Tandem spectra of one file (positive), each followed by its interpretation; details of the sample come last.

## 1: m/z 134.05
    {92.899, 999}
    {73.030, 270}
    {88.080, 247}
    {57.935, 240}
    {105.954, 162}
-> Likely inorganic or metal-containing ion. A better scan would help confirm this. Confidence 0.78. Elutes at 384 s.

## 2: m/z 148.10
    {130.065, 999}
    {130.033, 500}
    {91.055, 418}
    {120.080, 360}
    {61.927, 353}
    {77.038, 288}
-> Likely inorganic or metal-containing ion. A better scan would help confirm this. Confidence 0.78. Elutes at 384 s.

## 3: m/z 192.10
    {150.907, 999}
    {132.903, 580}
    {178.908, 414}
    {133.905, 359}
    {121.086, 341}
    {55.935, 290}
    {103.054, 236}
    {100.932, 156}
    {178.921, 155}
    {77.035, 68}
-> Likely inorganic or metal-containing ion. Confidence 0.80. The spectrum may be mixed. Elutes at 384 s.

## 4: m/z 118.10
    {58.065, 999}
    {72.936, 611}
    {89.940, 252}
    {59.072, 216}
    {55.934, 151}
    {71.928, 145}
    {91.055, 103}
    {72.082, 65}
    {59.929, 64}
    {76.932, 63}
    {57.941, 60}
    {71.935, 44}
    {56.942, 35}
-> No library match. No confident formula. Elutes at 384 s.

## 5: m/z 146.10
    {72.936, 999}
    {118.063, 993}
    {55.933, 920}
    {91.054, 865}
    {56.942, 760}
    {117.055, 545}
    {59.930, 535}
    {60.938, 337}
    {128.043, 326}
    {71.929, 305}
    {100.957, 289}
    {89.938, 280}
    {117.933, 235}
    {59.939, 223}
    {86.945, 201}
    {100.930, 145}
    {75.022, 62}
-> Likely inorganic or metal-containing ion. A better scan would help confirm this. Confidence 0.78. Elutes at 384 s.

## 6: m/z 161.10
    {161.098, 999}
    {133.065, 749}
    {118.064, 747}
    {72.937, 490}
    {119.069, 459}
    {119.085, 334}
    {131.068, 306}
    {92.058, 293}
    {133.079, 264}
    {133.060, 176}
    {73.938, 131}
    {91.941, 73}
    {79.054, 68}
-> Likely inorganic or metal-containing ion. A better scan would help confirm this. Confidence 0.78. Elutes at 385 s.

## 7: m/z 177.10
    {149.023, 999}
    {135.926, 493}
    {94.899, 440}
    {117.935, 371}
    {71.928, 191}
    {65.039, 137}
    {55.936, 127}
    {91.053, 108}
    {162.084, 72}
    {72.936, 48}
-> Likely inorganic or metal-containing ion. A better scan would help confirm this. Confidence 0.78. Elutes at 385 s.

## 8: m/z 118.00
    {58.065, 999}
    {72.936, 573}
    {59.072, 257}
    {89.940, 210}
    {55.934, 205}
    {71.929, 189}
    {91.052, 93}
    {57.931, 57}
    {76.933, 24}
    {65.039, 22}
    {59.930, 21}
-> Likely inorganic or metal-containing ion. Confidence 0.80. Elutes at 385 s.

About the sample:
Sample origin: Mus musculus
Instrument: ABI Sciex 5600 TripleTOF
Material: serum
Genotype: Ahr heterozygous (Ahr+/-)
Treatment: none (chow diet)
This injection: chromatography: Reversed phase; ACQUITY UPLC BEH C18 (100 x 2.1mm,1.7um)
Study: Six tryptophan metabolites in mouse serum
